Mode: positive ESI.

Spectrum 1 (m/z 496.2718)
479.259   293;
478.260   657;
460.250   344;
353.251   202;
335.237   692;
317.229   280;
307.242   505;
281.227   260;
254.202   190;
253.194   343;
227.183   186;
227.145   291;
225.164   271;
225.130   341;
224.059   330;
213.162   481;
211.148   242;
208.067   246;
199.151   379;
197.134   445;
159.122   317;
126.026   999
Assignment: The ion is C26H42NO6S+. Class: Steroids and steroid derivatives. Confidence 1.00. Observed at 3.9 min.
Peaks:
159.122 C9H19S+
197.134 C15H17+
208.067 C7H14NO4S+
211.148 C16H19+
224.059 C7H14NO5S+
225.164 C17H21+
253.194 C19H25+
281.227 C21H29+
307.242 C23H31+
335.237 C24H31O+
460.250 C26H38NO4S+ (2 H2O lost)
478.260 C26H40NO5S+ (H2O lost)
Candidates, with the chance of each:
CC(CC(O)C(=O)NCCS(=O)(=O)O)C1CCC2C3C(O)CC4CC(O)CCC4(C)C3CC(O)C12C as [M+H-2H2O]+ (0.11)
CC(CCC(=O)NCCS(=O)(=O)O)C1CCC2C3=CCC4CC(O)CCC4(C)C3CC(=O)C21C as [M+H]+ (in silico) (0.08)
other (0.81)

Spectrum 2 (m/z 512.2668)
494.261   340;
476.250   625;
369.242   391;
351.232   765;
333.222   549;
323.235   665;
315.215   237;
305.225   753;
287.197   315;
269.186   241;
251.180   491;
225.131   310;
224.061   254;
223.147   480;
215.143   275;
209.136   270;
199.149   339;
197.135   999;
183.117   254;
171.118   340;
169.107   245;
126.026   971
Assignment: Ion formula probably C26H42NO7S+. Confidence 0.87. Observed at 3.7 min.
Peaks:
169.107 C10H17S+
171.118 C13H15+
183.117 C14H15+
199.149 C15H19+
209.136 C13H21S+
215.143 C15H19O+
223.147 C17H19+
224.061 C7H14NO5S+
251.180 C19H23+
305.225 C23H29+
333.222 C24H29O+
351.232 C24H31O2+
369.242 C24H33O3+
476.250 C26H38NO5S+ (2 H2O lost)
494.261 C26H40NO6S+ (H2O lost)

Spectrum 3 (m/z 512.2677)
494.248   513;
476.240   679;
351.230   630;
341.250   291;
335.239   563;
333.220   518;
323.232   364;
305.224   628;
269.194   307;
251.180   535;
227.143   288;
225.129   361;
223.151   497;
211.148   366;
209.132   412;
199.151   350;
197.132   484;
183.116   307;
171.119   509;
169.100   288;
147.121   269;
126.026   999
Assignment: The ion is C26H42NO7S+. Confidence 0.97. Observed at 3.7 min.
Peaks:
147.121 C8H19S+
171.119 C13H15+
183.116 C14H15+
197.132 C15H17+
209.132 C16H17+
211.148 C16H19+
225.129 C16H17O+
227.143 C16H19O+
251.180 C19H23+
333.220 C24H29O+
351.230 C24H31O2+
Candidates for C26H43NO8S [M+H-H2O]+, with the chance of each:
CC(=CCC(=O)NCCS(=O)(=O)O)C1CCC2C3C(O)C(O)C4CC(O)CCC4(C)C3CC(O)C12C (in silico) (0.11)
other (0.89)

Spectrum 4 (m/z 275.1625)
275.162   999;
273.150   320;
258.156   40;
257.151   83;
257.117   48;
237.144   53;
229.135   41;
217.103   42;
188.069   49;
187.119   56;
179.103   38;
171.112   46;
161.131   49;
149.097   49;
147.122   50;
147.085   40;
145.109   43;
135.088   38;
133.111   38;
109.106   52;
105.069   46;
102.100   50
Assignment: Ion formula probably C15H24NaO3+. Another ion of the same compound would help confirm this. Observed at 4.7 min.

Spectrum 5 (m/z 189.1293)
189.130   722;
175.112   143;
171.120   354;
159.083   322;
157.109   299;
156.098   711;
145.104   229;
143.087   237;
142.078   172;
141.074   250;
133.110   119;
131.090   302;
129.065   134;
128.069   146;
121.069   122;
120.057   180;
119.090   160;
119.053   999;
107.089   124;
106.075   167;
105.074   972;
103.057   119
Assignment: Precursor loses H2O to 171.120, C2H6O to 143.087. Observed at 5.5 min.

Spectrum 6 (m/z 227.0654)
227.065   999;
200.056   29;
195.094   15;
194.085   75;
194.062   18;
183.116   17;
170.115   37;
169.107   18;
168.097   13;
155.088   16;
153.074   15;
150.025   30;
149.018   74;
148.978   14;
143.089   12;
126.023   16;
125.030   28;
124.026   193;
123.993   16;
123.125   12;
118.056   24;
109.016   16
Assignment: Precursor loses HCN to 200.056, C6H6 to 149.018. Observed at 5.3 min.

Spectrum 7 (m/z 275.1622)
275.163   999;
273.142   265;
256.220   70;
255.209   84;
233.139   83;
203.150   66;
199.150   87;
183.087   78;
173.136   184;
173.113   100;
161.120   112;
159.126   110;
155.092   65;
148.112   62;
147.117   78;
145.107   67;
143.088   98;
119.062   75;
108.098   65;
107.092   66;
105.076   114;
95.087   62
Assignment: By mass alone: 95.087 C7H11+. Observed at 4.8 min.

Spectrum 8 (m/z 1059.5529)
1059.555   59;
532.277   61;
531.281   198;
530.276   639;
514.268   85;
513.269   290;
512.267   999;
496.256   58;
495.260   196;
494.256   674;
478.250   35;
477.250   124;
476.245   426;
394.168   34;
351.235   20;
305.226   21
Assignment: Ion formula probably C52H87N2O16S2+. Another ion of the same compound would help confirm this. Confidence 0.85. Observed at 3.7 min.

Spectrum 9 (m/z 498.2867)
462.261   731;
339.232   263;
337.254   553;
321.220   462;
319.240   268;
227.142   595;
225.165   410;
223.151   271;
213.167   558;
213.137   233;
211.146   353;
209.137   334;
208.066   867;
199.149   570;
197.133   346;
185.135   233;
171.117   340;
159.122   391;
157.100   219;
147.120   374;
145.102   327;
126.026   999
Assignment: The ion is C26H44NO6S+. Class: Steroids and steroid derivatives. Confidence 0.97. Observed at 3.8 min.
Peaks:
145.102 C11H13+
147.120 C8H19S+
159.122 C9H19S+
171.117 C13H15+
185.135 C14H17+
197.133 C15H17+
199.149 C15H19+
208.066 C7H14NO4S+
209.137 C13H21S+
225.165 C17H21+
227.142 C16H19O+
319.240 C24H31+
321.220 C23H29O+
339.232 C23H31O2+

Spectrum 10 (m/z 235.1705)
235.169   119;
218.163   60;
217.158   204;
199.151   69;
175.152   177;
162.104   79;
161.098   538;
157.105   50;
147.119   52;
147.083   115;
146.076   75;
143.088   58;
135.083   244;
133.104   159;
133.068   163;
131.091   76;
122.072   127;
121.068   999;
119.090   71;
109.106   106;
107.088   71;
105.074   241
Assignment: The ion is C15H23O2+. Much of the strong signal is not assigned to this ion. Observed at 4.6 min.

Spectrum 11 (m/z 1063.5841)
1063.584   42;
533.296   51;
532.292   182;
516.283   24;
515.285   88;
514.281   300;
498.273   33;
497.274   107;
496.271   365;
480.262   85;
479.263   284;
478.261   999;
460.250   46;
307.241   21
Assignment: Ion C52H91N2O16S2+, likely [2M+H]+ of C26H45NO8S; structure open. Class: Steroids and steroid derivatives. Another ion of the same compound would help confirm this. Confidence 0.90. Observed at 3.9 min.

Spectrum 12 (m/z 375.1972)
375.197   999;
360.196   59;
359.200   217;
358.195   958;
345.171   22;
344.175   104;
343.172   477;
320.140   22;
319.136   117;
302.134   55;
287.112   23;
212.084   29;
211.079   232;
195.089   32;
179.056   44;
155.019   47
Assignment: Ion formula probably C22H31O3S+. Confidence 0.67. Observed at 5.5 min.
Peaks:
155.019 C7H7O2S+
211.079 C11H15O2S+
319.136 C18H23O3S+ (C4H8 lost)
343.172 C21H27O2S+ (CH4O lost)
375.197 C22H31O3S+ precursor
Candidates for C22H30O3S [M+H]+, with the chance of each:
Cc1cc(S(=O)c2cc(C)c(O)c(C(C)(C)C)c2)cc(C(C)(C)C)c1O (0.24)
Cc1cc(O)c(C(C)(C)C)cc1S(=O)c1cc(C(C)(C)C)c(O)cc1C (0.23)
Cc1cc(O)cc(C(C)(C)C)c1S(=O)c1c(C)cc(O)cc1C(C)(C)C (0.04)
other (0.49)

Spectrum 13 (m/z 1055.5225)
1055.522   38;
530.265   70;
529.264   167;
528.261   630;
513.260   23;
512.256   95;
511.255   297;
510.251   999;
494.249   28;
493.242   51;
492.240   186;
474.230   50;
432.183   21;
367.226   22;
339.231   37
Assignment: Ion formula probably C52H83N2O16S2+. Class: Steroids and steroid derivatives. Another ion of the same compound would help confirm this. Confidence 0.88. Observed at 3.6 min.

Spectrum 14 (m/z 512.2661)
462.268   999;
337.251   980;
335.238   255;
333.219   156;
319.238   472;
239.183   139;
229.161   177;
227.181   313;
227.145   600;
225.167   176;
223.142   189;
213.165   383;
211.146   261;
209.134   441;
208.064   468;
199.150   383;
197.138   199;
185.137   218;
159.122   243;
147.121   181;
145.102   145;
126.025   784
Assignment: Ion formula probably C26H42NO7S+. Confidence 0.59. Observed at 3.8 min.
Peaks:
145.102 C11H13+
147.121 C8H19S+
159.122 C9H19S+
185.137 C11H21S+
197.138 C12H21S+
199.150 C15H19+
208.064 C7H14NO4S+
209.134 C16H17+
213.165 C16H21+
227.181 C17H23+
335.238 C24H31O+
337.251 C24H33O+

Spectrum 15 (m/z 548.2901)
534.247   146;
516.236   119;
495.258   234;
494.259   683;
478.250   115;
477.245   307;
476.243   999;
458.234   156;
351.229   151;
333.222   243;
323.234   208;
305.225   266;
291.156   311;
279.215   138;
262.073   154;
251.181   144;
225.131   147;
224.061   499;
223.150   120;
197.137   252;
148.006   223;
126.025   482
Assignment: Ion formula probably C26H46NO9S+. Confidence 0.62. Observed at 3.7 min.
Peaks:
148.006 C4H6NO3S+
197.137 C12H21S+
224.061 C7H14NO5S+
251.181 C19H23+
305.225 C23H29+
333.222 C24H29O+
494.259 C26H40NO6S+ (3 H2O lost)

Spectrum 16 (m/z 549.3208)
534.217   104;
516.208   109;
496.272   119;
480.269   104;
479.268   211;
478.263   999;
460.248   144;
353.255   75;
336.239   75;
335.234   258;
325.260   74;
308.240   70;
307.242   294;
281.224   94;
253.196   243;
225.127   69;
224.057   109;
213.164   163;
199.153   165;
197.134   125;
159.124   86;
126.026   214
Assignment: Ion C26H49N2O8S+, likely [M+NH4]+ of C26H45NO8S; structure open. Class: Steroids and steroid derivatives. Confidence 0.89. Observed at 4.0 min.
Peaks:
197.134 C15H17+
199.153 C12H23S+
213.164 C16H21+
224.057 C10H10NO5+
253.196 C19H25+
281.224 C16H29N2O2+
308.240 C19H34NS+
325.260 C20H37OS+
335.234 C19H31N2O3+
478.263 C26H40NO5S+ (H9NO3 lost)
496.272 C26H42NO6S+ (2 H2O + NH3 lost)
Candidates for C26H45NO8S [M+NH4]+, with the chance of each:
CC(CC(O)C(=O)NCCS(=O)(=O)O)C1CCC2C3C(O)CC4CC(O)CCC4(C)C3CC(O)C12C (0.27)
CC(CC(O)C(=O)NCCS(=O)(=O)O)C1CC(O)C2C3C(O)CC4CC(O)CCC4(C)C3CCC12C (0.06)
other (0.67)

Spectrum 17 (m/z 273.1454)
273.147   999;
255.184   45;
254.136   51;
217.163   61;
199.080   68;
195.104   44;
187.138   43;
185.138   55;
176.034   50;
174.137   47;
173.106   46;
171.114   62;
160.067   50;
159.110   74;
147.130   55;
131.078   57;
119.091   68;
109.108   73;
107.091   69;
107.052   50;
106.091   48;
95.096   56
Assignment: Ion formula probably C15H22NaO3+. Another ion of the same compound would help confirm this. Observed at 4.5 min.

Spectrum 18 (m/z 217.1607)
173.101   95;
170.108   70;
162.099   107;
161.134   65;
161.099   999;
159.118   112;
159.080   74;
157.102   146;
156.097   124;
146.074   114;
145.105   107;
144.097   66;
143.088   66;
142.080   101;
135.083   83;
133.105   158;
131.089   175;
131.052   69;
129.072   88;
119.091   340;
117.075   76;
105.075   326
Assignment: Ion formula probably C15H21O+. Much of the strong signal is not assigned to this ion. Observed at 4.8 min.

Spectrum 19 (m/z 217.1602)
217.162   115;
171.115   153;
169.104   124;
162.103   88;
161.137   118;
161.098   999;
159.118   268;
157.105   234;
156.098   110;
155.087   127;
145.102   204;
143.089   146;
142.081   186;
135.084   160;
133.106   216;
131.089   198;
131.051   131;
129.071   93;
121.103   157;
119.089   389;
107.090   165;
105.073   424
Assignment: Ion formula probably C15H21O+. Much of the strong signal is not assigned to this ion. Observed at 4.8 min.

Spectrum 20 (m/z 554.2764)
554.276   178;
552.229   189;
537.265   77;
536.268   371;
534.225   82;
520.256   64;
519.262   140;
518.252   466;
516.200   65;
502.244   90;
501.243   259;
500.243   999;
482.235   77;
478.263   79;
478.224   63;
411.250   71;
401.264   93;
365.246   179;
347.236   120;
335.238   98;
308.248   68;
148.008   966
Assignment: Tentatively CC(CC(O)C(=O)NCCS(=O)(=O)O)C1CCC2C3C(O)CC4CC(O)CCC4(C)C3CC(O)C12C or a related isomer (C26H45NO8S, [M+Na]+). Class: Steroids and steroid derivatives. Confidence 0.51. Observed at 4.0 min.
Peaks:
148.008 C4H6NO3S+
308.248 C15H34NO5+
401.264 C23H38NaO4+
536.268 C26H43NNaO7S+ (H2O lost)
554.276 C26H45NNaO8S+ precursor
Candidates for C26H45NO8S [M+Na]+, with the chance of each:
CC(CC(O)C(=O)NCCS(=O)(=O)O)C1CCC2C3C(O)CC4CC(O)CCC4(C)C3CC(O)C12C (0.39)
CC(CC(O)C(=O)NCCS(=O)(=O)O)C1CC(O)C2C3C(O)CC4CC(O)CCC4(C)C3CCC12C (0.05)
other (0.56)

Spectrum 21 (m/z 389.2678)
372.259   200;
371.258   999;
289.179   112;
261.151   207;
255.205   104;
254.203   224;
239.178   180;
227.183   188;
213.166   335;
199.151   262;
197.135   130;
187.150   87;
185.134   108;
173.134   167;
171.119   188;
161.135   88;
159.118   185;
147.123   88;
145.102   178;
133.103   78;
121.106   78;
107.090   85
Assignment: Tentatively alpha-Phocaecholic acid, CC(CC(O)C(=O)O)C1CCC2C3C(O)CC4CC(O)CCC4(C)C3CC(O)C12C or a related isomer (C24H40O6, [M+H-2H2O]+). Class: Steroids and steroid derivatives. Confidence 0.51. Observed at 4.3 min.
Peaks:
133.103 C10H13+
145.102 C11H13+
159.118 C12H15+
171.119 C13H15+
173.134 C13H17+
185.134 C14H17+
187.150 C14H19+
197.135 C15H17+
199.151 C15H19+
213.166 C16H21+
227.183 C17H23+
239.178 C18H23+
261.151 C16H21O3+
289.179 C18H25O3+
371.258 C24H35O3+ (H2O lost)
Candidates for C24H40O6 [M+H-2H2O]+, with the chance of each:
alpha-Phocaecholic acid, CC(CC(O)C(=O)O)C1CCC2C3C(O)CC4CC(O)CCC4(C)C3CC(O)C12C (0.39)
CC(CC(O)C(=O)O)C1CC(O)C2C3C(O)CC4CC(O)CCC4(C)C3CCC12C (0.05)
CC(CCC(=O)OO)C1CCC2C3C(O)CC4CC(O)CCC4(C)C3CC(O)C12C (0.04)
other (0.52)

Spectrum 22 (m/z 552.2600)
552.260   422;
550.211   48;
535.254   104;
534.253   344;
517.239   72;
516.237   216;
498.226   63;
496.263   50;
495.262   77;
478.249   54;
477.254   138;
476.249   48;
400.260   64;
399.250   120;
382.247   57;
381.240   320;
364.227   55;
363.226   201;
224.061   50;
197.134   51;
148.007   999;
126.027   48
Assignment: Ion C26H43NNaO8S+, likely [M+Na]+ of C26H43NO8S; structure open. Class: Steroids and steroid derivatives. Confidence 0.75. Observed at 3.7 min.
Peaks:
148.007 C4H6NO3S+
224.061 C7H14NO5S+
399.250 C23H36NaO4+
534.253 C26H41NNaO7S+ (H2O lost)
552.260 C26H43NNaO8S+ precursor
Candidates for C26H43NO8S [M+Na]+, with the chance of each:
CC(C=CC(=O)NCCS(=O)(=O)O)C1CCC2C3C(O)C(O)C4CC(O)CCC4(C)C3CC(O)C12C (0.08)
CC(CC(O)C(=O)NCCS(=O)(=O)O)C1CCC2C3C(=O)CC4CC(O)CCC4(C)C3CC(O)C12C (in silico) (0.04)
other (0.88)

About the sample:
Source given for the study: animalia
Instrument: maXis
Preparation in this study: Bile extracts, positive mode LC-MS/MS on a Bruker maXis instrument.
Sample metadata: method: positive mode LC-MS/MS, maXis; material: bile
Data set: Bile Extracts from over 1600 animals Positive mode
Tags: Bile Acids, Animals, Bile Salts
